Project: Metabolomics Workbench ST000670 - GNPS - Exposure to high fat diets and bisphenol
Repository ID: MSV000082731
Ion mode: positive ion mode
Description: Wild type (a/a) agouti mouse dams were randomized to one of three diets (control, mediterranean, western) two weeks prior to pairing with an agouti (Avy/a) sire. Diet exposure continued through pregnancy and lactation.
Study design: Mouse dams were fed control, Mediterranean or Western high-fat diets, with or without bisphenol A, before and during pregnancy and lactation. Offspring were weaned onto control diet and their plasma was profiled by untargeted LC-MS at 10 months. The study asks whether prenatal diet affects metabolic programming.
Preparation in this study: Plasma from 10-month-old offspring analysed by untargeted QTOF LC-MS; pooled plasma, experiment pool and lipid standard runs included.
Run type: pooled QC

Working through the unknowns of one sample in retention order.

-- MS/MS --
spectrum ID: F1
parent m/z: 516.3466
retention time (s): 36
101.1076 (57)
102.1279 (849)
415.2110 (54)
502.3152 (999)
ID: Small ions: 102.1279 C6H16N+, 101.1076 C5H13N2+.

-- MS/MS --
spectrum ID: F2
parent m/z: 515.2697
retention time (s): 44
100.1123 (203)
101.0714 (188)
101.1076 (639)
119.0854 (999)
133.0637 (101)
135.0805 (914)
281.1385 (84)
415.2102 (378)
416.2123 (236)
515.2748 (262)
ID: Small ions: 119.0854 C9H11+, 101.1076 C5H13N2+, 101.0714 C4H9N2O+, 100.1123 C6H14N+.

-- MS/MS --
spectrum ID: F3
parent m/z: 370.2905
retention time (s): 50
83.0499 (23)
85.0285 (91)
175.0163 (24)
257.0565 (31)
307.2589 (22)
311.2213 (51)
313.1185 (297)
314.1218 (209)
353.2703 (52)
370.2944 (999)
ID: Small ions: 85.0285 C4H5O2+, 83.0499 C5H7O+.

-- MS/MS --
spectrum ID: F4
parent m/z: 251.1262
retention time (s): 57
59.0508 (32)
79.0559 (34)
105.0701 (40) "C8H9+ loss of C6H10O4"
121.0276 (59) "C7H5O2+ loss of C7H14O2"
133.0640 (999) "C9H9O+ loss of C5H10O3"
149.0233 (137) "C8H5O3+ loss of C6H14O"
209.1335 (40)
251.1278 (196) "C14H19O4+ precursor"
ID: Likely formula C14H18O4 ([M+H]+, ion C14H19O4+).

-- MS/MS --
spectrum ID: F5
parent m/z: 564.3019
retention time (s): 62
104.1064 (20) "C5H14NO+"
119.0855 (22) "C9H11+"
395.0977 (68)
449.1474 (51)
451.1648 (140)
505.2314 (356) "C25H39NaO7P+ loss of C3H9N"
524.2690 (30)
524.2999 (22)
547.2615 (41)
564.3043 (999) "C28H48NNaO7P+ precursor"
ID: Tentatively the lipid LPC 20:5 (C28H48NO7P, [M+Na]+). Another ion of the same compound would help confirm this.

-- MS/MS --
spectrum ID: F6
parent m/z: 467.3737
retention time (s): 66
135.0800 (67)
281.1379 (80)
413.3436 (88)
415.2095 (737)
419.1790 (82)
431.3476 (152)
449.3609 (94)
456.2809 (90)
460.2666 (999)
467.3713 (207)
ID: Best ion formula, uncertain: C28H51O5+. A better scan would help confirm this. Some main peaks are unassigned, so the spectrum may be mixed.

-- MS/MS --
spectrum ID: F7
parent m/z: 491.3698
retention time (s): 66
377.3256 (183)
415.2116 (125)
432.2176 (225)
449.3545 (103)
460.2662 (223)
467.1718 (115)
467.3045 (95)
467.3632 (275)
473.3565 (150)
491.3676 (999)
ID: Unknown.

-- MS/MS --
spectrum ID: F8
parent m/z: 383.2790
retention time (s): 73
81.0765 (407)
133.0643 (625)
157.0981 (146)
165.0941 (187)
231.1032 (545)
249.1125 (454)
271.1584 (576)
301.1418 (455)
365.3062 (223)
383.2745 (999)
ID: Best ion formula, uncertain: C22H39O5+. Another ion of the same compound would help confirm this.

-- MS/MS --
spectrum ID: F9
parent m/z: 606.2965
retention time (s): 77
104.1076 (34) "C5H14NO+"
451.1639 (29) "C21H33KO6P+ loss of C9H17NO"
457.2334 (148)
494.3212 (54)
516.3034 (313) "C28H48KNO3P+ loss of C2H2O4"
547.2205 (199) "C27H41KO7P+ loss of C3H9N"
548.3395 (33)
571.4286 (31)
589.4455 (19)
606.2935 (999) "C30H50KNO7P+ precursor"
ID: Tentatively the lipid LPC 22:6 (C30H50NO7P, [M+K]+). Another ion of the same compound would help confirm this.

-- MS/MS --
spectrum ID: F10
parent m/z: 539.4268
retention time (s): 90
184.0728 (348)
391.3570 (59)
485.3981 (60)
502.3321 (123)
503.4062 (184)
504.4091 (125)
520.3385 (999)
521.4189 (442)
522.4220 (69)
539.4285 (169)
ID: Neutral losses: H2O to 521.4189, 2 H2O to 503.4062.

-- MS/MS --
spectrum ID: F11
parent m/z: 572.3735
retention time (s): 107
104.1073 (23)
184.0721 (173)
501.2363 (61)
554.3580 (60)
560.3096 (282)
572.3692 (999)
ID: The ion is C30H55NO7P+.

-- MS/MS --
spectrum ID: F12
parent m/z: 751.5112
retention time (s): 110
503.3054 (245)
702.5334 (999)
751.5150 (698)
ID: Best ion formula, uncertain: C37H76NaO13+. Another ion of the same compound would help confirm this. Some main peaks are unassigned, so the spectrum may be mixed.

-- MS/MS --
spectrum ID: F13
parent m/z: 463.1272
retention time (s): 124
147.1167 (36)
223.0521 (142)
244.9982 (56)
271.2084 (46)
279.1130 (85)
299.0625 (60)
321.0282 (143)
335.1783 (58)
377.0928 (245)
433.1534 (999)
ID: Best ion formula, uncertain: C23H22F3N2O3S+. A better scan would help confirm this. Some main peaks are unassigned, so the spectrum may be mixed.

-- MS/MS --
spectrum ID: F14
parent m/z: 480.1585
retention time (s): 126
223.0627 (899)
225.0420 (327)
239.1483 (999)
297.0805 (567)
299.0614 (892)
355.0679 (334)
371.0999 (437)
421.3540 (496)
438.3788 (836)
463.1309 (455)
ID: Neutral losses: NH3 to 463.1309.

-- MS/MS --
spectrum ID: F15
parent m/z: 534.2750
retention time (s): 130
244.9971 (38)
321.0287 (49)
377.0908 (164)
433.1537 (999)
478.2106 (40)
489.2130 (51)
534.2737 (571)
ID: Candidate ion formulas, none certain: C29H41KN3O4+ 0.49.

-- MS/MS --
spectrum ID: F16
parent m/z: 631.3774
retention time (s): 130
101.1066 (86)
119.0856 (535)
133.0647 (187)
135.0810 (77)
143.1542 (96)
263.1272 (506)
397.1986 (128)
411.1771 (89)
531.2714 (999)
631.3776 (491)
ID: Small ions: 143.1542 C8H19N2+, 135.0810 C9H11O+, 119.0856 C9H11+, 101.1066 C5H13N2+.

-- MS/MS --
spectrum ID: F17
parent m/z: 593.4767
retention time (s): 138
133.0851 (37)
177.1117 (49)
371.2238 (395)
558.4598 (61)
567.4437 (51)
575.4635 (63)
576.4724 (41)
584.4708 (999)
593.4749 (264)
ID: Best ion formula, uncertain: C36H65O6+. Another ion of the same compound would help confirm this. Some main peaks are unassigned, so the spectrum may be mixed.

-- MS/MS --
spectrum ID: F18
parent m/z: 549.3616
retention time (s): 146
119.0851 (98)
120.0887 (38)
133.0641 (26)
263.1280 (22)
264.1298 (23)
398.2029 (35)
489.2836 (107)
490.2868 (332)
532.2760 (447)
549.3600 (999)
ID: Neutral losses: C3H9N to 490.2868. Small ions: 119.0851 C9H11+.

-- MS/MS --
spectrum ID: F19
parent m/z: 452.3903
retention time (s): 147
89.0601 (87)
133.0853 (209)
177.1120 (51)
239.1481 (999) "C10H23O6+"
321.2123 (40)
339.2200 (254)
357.2294 (50)
381.2281 (39)
435.3666 (281) "C24H51O6+ loss of NH3"
452.3938 (693) "C24H54NO6+ precursor"
ID: [M+NH4]+ of C24H50O6; a weak lead is CCCCCCCCCCCCCCOCCOCCOCCOCCOCCO or something close to it.
Structure candidates for C24H50O6 [M+NH4]+, most likely first: 43% CCCCCCCCCCCCCCOCCOCCOCCOCCOCCO; 5% CCCCCCCCCCCCC(C)OCCOCCOCCOCCOCCO (in silico); 52% other

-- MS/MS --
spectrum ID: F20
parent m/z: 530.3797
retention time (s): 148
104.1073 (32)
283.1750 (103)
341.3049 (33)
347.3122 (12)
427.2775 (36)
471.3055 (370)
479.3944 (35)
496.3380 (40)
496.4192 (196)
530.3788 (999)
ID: Neutral losses: C3H9N to 471.3055. Small ions: 104.1073 C5H14NO+.

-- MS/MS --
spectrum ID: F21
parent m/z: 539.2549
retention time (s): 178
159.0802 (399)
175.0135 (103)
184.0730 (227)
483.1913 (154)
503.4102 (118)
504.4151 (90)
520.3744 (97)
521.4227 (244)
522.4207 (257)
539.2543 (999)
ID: Neutral losses: C4H8 to 483.1913.

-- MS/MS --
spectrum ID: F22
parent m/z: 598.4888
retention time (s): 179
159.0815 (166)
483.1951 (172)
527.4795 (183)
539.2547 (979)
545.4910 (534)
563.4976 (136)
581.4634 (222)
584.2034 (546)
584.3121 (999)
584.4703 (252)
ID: Neutral losses: NH3 to 581.4634.

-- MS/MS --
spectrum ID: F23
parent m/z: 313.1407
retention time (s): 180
91.0565 (429)
149.0224 (999) "C8H5O3+ loss of C11H16O"
205.0869 (35)
313.1415 (128) "C19H21O4+ precursor"
ID: [M+H]+ of C19H20O4; probably Benzyl butyl phthalate, CCCCOC(=O)c1ccccc1C(=O)OCc1ccccc1 or a near isomer.
Structure candidates for C19H20O4 [M+H]+, most likely first: 45% Benzyl butyl phthalate, CCCCOC(=O)c1ccccc1C(=O)OCc1ccccc1; 55% other

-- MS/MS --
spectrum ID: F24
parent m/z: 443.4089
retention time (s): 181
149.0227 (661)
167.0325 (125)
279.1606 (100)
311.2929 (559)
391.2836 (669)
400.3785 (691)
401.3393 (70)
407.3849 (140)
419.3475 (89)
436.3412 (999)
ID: Best ion formula, uncertain: C27H55O4+. Some main peaks are unassigned, so the spectrum may be mixed.

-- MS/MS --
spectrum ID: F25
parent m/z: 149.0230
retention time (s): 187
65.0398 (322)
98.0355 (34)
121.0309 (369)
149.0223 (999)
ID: The ion is C8H5O3+.

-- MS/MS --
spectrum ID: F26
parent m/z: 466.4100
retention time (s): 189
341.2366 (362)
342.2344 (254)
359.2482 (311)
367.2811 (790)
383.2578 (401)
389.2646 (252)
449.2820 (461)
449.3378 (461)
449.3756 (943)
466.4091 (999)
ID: Best ion formula, uncertain: C25H56NO6+. This spectrum alone may not be enough to confirm it. Some main peaks are unassigned, so the spectrum may be mixed.

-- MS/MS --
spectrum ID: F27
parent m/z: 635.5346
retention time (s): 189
165.0912 (331) "C10H13O2+"
329.2388 (41)
431.3874 (999)
607.4247 (103)
624.4471 (535)
635.5375 (31) "C38H71N2O5+ precursor"
ID: Best ion formula, uncertain: C38H71N2O5+. Another ion of the same compound would help confirm this.

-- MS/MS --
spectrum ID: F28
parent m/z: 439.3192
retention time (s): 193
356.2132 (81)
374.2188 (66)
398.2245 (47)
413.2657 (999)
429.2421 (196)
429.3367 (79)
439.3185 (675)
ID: Best ion formula, uncertain: C27H44NaO3+. Another ion of the same compound would help confirm this. Some main peaks are unassigned, so the spectrum may be mixed.

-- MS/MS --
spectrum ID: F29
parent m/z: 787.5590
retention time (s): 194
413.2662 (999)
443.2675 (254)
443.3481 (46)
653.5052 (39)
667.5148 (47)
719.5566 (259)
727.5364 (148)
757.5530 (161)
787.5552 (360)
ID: Neutral losses: CH2O to 757.5530, C2H4O2 to 727.5364.

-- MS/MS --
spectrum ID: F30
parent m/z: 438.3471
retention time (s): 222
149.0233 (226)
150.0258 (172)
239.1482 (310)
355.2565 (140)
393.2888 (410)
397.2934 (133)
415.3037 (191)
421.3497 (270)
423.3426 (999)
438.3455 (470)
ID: Best ion formula, uncertain: C26H46NO4+. The selected precursor is its M+2 isotope peak.
